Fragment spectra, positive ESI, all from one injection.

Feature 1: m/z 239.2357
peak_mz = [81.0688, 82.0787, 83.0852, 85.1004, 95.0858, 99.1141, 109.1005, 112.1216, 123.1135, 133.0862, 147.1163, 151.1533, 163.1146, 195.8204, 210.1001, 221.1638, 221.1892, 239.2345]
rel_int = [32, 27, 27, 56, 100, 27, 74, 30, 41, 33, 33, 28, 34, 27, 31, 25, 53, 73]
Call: Ion formula C16H31O+; adduct and structure open. Some main peaks are unassigned, so the spectrum may be mixed. Observed at 6.7 min.

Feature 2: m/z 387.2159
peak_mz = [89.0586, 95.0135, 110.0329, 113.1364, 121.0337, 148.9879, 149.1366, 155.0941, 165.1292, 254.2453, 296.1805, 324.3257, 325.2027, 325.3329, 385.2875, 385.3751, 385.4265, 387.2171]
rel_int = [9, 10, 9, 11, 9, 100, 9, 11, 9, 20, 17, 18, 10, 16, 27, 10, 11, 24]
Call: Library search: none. No formula scored well. Small ions: 95.0135 C5H3O2+, 89.0586 C4H9O2+. Observed at 6.7 min.

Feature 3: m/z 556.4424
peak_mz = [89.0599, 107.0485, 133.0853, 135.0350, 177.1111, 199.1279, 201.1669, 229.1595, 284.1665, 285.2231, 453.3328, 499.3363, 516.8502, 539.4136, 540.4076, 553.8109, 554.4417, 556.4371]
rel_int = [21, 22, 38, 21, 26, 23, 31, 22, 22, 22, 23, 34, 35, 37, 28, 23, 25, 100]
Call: Tentative composition C28H62NO9+. Observed at 6.8 min.

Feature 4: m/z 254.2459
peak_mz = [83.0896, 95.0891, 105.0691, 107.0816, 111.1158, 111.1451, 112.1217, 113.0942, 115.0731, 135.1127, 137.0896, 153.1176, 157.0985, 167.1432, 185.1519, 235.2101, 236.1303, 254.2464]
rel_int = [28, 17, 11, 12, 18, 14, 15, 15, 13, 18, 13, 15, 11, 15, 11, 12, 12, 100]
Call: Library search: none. No formula scored well. Small ions: 111.1158 C8H15+. Observed at 7.0 min.

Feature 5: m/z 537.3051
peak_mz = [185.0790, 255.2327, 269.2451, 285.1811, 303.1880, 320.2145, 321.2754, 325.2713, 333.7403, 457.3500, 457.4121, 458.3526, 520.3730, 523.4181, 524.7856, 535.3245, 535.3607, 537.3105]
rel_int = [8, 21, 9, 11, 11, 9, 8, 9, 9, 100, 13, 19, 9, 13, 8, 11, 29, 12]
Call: Tentatively CCCCCCCCCCCCCCOCCOCCOCCOCCOCCOS(=O)(=O)O or a related isomer (C24H50O9S, [M+Na]+). Class: Organic sulfuric acids and derivatives. This ion alone may not settle the call. Estimated probability 0.51. Observed at 7.1 min.
Peaks:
- 255.2327: C16H31O2+
- 269.2451: C17H33O2+
- 321.2754: C19H38NaO2+
- 325.2713: C18H38NaO3+
- 457.3500: C24H50NaO6+ (SO3 lost)
- 537.3105: C24H50NaO9S+ precursor

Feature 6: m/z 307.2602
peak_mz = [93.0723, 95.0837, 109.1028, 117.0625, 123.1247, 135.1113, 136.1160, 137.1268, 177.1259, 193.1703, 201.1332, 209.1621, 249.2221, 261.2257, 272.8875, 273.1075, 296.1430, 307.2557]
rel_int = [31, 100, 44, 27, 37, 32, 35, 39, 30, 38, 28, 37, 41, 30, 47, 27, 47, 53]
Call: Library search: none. No formula scored well. Observed at 7.3 min.

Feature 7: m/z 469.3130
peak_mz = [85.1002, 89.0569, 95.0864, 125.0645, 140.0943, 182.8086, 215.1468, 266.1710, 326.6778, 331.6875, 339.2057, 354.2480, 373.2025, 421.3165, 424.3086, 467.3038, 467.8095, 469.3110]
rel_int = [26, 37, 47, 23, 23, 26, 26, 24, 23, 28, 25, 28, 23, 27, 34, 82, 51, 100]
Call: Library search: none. No formula scored well. Small ions: 85.1002 C6H13+. Observed at 7.3 min.

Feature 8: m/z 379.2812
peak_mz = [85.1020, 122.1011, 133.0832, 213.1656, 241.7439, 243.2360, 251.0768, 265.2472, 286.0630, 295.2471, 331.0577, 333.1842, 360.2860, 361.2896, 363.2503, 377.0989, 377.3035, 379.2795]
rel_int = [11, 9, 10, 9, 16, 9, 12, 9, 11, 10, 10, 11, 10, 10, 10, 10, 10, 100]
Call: Ion formula C21H40NaO4+; adduct and structure open. This ion alone may not settle the call. Observed at 7.5 min.

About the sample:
Organism: Homo sapiens
Acquired on: maXis
Clinical group: healthy
Material: skin swab, middle finger
Extract: ethanol-water (1:1)
Method: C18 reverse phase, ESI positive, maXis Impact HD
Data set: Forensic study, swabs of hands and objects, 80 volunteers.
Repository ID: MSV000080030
